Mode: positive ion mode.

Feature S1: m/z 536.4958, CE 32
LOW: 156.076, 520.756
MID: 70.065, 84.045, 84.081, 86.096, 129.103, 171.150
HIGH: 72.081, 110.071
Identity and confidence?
Small ions: 171.150 C9H19N2O+, 156.076 C6H10N3O2+, 129.103 C6H13N2O+, 110.071 C5H8N3+, 86.096 C5H12N+, 84.081 C5H10N+, 84.045 C4H6NO+, 72.081 C4H10N+, 70.065 C4H8N+. Possible markers: 110.071 (histidine immonium), 86.096 (leucine or isoleucine immonium), 84.081 (lysine or pipecolate immonium). Retention 270 s.

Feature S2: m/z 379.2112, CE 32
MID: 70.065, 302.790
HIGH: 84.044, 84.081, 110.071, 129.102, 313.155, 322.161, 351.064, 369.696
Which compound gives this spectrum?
Small ions: 129.102 C6H13N2O+, 110.071 C5H8N3+, 84.081 C5H10N+, 84.044 C4H6NO+, 70.065 C4H8N+. Possible markers: 110.071 (histidine immonium), 84.081 (lysine or pipecolate immonium), 84.044 (glutamate or glutamine fragment). The spectrum may be mixed. Retention 248 s.

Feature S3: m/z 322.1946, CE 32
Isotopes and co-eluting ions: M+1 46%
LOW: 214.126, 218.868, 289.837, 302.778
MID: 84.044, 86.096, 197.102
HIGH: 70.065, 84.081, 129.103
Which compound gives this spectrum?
Small ions: 129.103 C6H13N2O+, 86.096 C5H12N+, 84.081 C5H10N+, 84.044 C4H6NO+, 70.065 C4H8N+. Possible markers: 86.096 (leucine or isoleucine immonium), 84.081 (lysine or pipecolate immonium), 84.044 (glutamate or glutamine fragment). Retention 264 s.

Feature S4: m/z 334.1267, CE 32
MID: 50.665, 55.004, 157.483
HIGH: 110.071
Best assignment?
Best ion formula, uncertain: C15H21NNaO6+. Another ion of the same compound would help confirm this. Retention 287 s.

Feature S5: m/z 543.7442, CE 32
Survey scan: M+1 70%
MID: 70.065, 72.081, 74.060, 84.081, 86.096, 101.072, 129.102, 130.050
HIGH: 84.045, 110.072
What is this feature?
Small ions: 130.050 C5H8NO3+, 129.102 C6H13N2O+, 110.072 C5H8N3+, 86.096 C5H12N+, 84.081 C5H10N+, 84.045 C4H6NO+, 74.060 C3H8NO+, 72.081 C4H10N+, 70.065 C4H8N+. Possible markers: 110.072 (histidine immonium), 86.096 (leucine or isoleucine immonium), 84.081 (lysine or pipecolate immonium). Retention 270 s.

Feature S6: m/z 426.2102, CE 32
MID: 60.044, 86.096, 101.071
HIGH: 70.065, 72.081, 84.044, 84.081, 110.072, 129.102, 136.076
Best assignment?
Small ions: 136.076 C8H10NO+, 129.102 C6H13N2O+, 110.072 C5H8N3+, 101.071 C4H9N2O+, 86.096 C5H12N+, 84.081 C5H10N+, 84.044 C4H6NO+, 72.081 C4H10N+, 70.065 C4H8N+, 60.044 C2H6NO+. Possible markers: 136.076 (tyrosine immonium), 110.072 (histidine immonium), 86.096 (leucine or isoleucine immonium). The spectrum may be mixed. Retention 281 s.

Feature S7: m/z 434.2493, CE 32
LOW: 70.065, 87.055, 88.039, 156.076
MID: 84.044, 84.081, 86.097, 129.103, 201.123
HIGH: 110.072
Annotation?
Tentative formulas, best first: C19H36N3O8+ (75% of fragment height). The first would be C19H35N3O8 as [M+H]+. Under C19H36N3O8+: main product ions: 201.123 C9H17N2O3+, 156.076 C6H10N3O2+, 129.103 C6H13N2O+, 110.072 C5H8N3+, 88.039 C3H6NO2+, 87.055 C3H7N2O+, 86.097 C5H12N+, 84.081 C5H10N+, 84.044 C4H6NO+, 70.065 C4H8N+. The spectrum may be mixed. Retention 249 s.

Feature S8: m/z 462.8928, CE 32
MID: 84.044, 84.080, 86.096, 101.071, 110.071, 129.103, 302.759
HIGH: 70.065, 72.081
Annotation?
Small ions: 110.071 C5H8N3+, 101.071 C4H9N2O+, 86.096 C5H12N+, 84.044 C4H6NO+, 72.081 C4H10N+, 70.065 C4H8N+. Possible markers: 110.071 (histidine immonium), 86.096 (leucine or isoleucine immonium), 84.044 (glutamate or glutamine fragment). The spectrum may be mixed. Retention 267 s.

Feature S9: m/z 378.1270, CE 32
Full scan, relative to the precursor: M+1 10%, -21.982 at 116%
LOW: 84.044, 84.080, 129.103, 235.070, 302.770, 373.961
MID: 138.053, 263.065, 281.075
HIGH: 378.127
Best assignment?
C15H21N3NaO7+; most likely C15H21N3O7 as [M+Na]+. No structure assigned. Retention 278 s.
Assigned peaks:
  84.044: C4H6NO+
  84.080: C5H10N+
  129.103: C6H13N2O+
  138.053: C5H9NNaO2+
  235.070: C9H12N2NaO4+
  281.075: C10H14N2NaO6+ (C5H7NO lost)
  378.127: precursor
Candidates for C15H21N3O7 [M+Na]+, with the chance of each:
  O=C(O)CCC(NC(=O)C1CCC(=O)N1)C(=O)N1CCCC1C(=O)O (in silico) (0.20)
  something else (0.80)

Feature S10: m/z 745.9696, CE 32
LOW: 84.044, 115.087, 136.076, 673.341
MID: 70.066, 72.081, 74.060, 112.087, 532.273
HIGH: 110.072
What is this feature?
Small ions: 115.087 C5H11N2O+, 110.072 C5H8N3+, 84.044 C4H6NO+, 74.060 C3H8NO+, 72.081 C4H10N+, 70.066 C4H8N+. Possible markers: 110.072 (histidine immonium), 70.066 (proline immonium). The spectrum may be mixed. Retention 268 s.

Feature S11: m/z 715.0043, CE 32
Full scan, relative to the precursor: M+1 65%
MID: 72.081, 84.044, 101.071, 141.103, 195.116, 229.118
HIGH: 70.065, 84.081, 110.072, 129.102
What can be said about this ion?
Small ions: 141.103 C7H13N2O+, 129.102 C6H13N2O+, 101.071 C4H9N2O+, 84.081 C5H10N+, 84.044 C4H6NO+, 72.081 C4H10N+, 70.065 C4H8N+. Possible markers: 84.081 (lysine or pipecolate immonium), 84.044 (glutamate or glutamine fragment), 70.065 (proline immonium). Retention 284 s.

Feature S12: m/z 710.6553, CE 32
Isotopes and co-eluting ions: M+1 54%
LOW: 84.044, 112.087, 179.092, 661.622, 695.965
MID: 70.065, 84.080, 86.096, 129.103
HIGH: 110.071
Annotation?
Small ions: 129.103 C6H13N2O+, 112.087 C5H10N3+, 110.071 C5H8N3+, 86.096 C5H12N+, 84.080 C5H10N+, 70.065 C4H8N+. Possible markers: 110.071 (histidine immonium), 86.096 (leucine or isoleucine immonium), 84.080 (lysine or pipecolate immonium). Tentative formulas, best first: C46H84N3O2+ (51% of fragment height). Retention 269 s.

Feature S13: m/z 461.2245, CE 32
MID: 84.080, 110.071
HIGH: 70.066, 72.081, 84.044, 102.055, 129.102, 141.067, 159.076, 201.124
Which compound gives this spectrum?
Small ions: 159.076 C6H11N2O3+, 141.067 C6H9N2O2+, 129.102 C6H13N2O+, 110.071 C5H8N3+, 102.055 C4H8NO2+, 84.080 C5H10N+, 84.044 C4H6NO+, 72.081 C4H10N+, 70.066 C4H8N+. Possible markers: 110.071 (histidine immonium), 84.080 (lysine or pipecolate immonium), 84.044 (glutamate or glutamine fragment). The spectrum may be mixed. Retention 277 s.

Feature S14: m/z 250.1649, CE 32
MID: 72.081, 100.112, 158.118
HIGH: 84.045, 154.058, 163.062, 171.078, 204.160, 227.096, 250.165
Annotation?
Mass differences fit CH2O2 to 204.160. Small ions: 158.118 C8H16NO2+, 100.112 C6H14N+, 72.081 C4H10N+. The spectrum may be mixed. Retention 264 s.

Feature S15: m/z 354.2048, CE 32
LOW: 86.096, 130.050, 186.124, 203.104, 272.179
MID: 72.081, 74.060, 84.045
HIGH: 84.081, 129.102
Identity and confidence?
Small ions: 130.050 C5H8NO3+, 129.102 C6H13N2O+, 86.096 C5H12N+, 84.081 C5H10N+, 84.045 C4H6NO+, 74.060 C3H8NO+, 72.081 C4H10N+. Possible markers: 84.081 (lysine or pipecolate immonium), 84.045 (glutamate or glutamine fragment). Retention 247 s.

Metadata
Instrument: Thermo Q Exactive HF-X Orbitrap
Study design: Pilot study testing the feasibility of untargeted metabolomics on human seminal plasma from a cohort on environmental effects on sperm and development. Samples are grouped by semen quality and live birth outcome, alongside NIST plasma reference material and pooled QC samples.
Sample metadata: run type: pooled QC; chromatography: Reversed phase; Acquity UPLC HSS T3 C18 (100 x 2.1mm, 1.8um); material: Seminal plasma
Project: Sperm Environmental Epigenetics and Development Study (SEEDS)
